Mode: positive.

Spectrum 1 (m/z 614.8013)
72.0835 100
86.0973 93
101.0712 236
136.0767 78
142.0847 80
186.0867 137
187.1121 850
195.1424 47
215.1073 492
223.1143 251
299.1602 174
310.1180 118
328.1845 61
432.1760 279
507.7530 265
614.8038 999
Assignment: By mass alone: 136.0767 C8H10NO+, 101.0712 C4H9N2O+, 86.0973 C5H12N+. Formula: undetermined. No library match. Elutes at 10.5 min.

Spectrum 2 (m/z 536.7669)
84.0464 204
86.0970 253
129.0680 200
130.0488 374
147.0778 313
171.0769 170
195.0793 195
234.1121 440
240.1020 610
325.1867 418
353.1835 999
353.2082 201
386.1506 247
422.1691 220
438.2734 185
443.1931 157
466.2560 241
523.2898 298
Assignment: By mass alone: 86.0970 C5H12N+. Often a marker: 86.0970 (leucine or isoleucine immonium); isomers are possible. Formula: undetermined. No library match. Elutes at 10.5 min.

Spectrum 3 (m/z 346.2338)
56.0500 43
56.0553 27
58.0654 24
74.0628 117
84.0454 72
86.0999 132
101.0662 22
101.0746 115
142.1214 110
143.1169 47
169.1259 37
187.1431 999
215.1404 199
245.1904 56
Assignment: Ion formula C16H32N3O5+; adduct and structure open. A better scan would help confirm this. Elutes at 10.5 min.

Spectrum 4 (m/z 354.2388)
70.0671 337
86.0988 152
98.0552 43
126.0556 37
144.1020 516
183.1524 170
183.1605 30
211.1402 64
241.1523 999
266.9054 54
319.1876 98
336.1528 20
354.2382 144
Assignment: Ion formula C18H32N3O4+; adduct and structure open. A better scan would help confirm this. Much of the strong signal is not assigned to this ion. Elutes at 10.6 min.

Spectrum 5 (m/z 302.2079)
86.0980 999
132.1020 260 C6H14NO2+
143.1181 344 C7H15N2O+
171.1140 161 C8H15N2O2+
189.1237 349 C8H17N2O3+
Assignment: C14H28N3O4+; most likely C14H27N3O4 as [M+H]+. No structure assigned. Confidence 0.98. Elutes at 10.6 min.
Candidates for C14H27N3O4 [M+H]+, with the chance of each: CC(C)CC(N)C(=O)NCC(=O)NC(CC(C)C)C(=O)O 13% | Leu-Gly-Ile, CCC(C)C(NC(=O)CNC(=O)C(N)CC(C)C)C(=O)O 8% | Ile-Gly-Leu, CCC(C)C(N)C(=O)NCC(=O)NC(CC(C)C)C(=O)O 7% | Ile-Gly-Ile, CCC(C)C(N)C(=O)NCC(=O)NC(C(=O)O)C(C)CC 5% | something else 67%

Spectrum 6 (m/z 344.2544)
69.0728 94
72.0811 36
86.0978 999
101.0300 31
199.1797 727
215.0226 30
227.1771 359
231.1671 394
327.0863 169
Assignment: Best ion formula, uncertain: C17H34N3O4+. A better scan would help confirm this. Elutes at 10.6 min.

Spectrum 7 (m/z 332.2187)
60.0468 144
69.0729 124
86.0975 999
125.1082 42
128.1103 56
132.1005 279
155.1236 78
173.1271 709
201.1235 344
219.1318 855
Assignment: Best ion formula, uncertain: C15H30N3O5+. A better scan would help confirm this. Elutes at 10.6 min.

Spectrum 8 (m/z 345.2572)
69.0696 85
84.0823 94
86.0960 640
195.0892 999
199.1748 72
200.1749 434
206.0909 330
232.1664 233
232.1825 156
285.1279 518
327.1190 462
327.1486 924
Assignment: Best ion formula, uncertain: C17H34N3O4+. The selected precursor is its M+1 isotope peak. Elutes at 10.6 min.

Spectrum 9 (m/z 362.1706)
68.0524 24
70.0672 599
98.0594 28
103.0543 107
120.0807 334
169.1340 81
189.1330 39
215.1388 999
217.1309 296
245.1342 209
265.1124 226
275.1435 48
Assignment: By mass alone: 169.1340 C9H17N2O+, 120.0807 C8H10N+, 103.0543 C8H7+. Often a marker: 120.0807 (phenylalanine immonium); isomers are possible. Formula: undetermined. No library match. Elutes at 10.6 min.

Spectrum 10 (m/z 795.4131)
194.1181 83
279.1397 92 C19H19O2+
305.1894 121
307.2039 291 C20H28NaO+
335.1911 101
335.2066 202 C16H31O7+
389.1751 227
390.1698 109 C21H26O7+•
407.1646 130
433.2423 192
445.2563 117 C24H38NaO6+
463.2466 337
463.2649 286 C24H40NaO7+
711.3626 98 C36H55O14+
711.3857 197
741.3809 802
777.4037 448 C39H62NaO14+
795.4156 999 C39H64NaO15+ (precursor)
Assignment: Best ion formula, uncertain: C39H64NaO15+. Confidence 0.56. Elutes at 10.6 min.

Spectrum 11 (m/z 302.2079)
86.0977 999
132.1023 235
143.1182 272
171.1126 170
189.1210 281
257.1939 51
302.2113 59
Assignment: By mass alone: 143.1182 C7H15N2O+, 132.1023 C6H14NO2+. Formula: undetermined. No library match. Elutes at 10.6 min.

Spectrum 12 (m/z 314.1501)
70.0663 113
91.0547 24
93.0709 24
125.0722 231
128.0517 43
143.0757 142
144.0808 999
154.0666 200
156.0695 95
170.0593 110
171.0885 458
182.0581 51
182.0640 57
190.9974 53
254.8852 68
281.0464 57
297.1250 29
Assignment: By mass alone: 144.0808 C10H10N+. Tentative formulas, best first: C15H25NO4P+, score 0.19. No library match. Elutes at 10.7 min.

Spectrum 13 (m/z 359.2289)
86.0971 467 C5H12N+
87.0549 42 C3H7N2O+
96.0854 44
98.0221 45
132.1025 65 C6H14NO2+
138.0914 99 C8H12NO+
141.0993 54
141.1065 107
155.1162 357
166.0854 94
171.1115 59
183.1145 509
200.1393 999 C9H18N3O2+
228.1380 77 C15H18NO+
245.1833 71
282.1900 57
325.1720 244
341.2211 42
Assignment: C16H31N4O5+; most likely C16H30N4O5 as [M+H]+. No structure assigned. Likely class: Polypeptides. A better scan would help confirm this. Confidence 0.92. Elutes at 10.7 min.
Candidates for C16H30N4O5 [M+H]+, with the chance of each: Asn-Leu-Leu, CC(C)CC(NC(=O)C(CC(C)C)NC(=O)C(N)CC(N)=O)C(=O)O 27% | something else 73%

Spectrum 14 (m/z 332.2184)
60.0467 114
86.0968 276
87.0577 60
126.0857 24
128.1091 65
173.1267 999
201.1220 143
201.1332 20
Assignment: Best ion formula, uncertain: C15H30N3O5+. A better scan would help confirm this. Much of the strong signal is not assigned to this ion. Elutes at 10.7 min.

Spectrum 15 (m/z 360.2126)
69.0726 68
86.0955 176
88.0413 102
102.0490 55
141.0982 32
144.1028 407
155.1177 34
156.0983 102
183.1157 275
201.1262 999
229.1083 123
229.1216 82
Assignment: Ion formula C16H30N3O6+; adduct and structure open. A better scan would help confirm this. Elutes at 10.8 min.

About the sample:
Source given for the study: vinegar
Mass spectrometer: Agilent 5977B,  TripleTOF5600
Material: commercial vinegar
Dataset: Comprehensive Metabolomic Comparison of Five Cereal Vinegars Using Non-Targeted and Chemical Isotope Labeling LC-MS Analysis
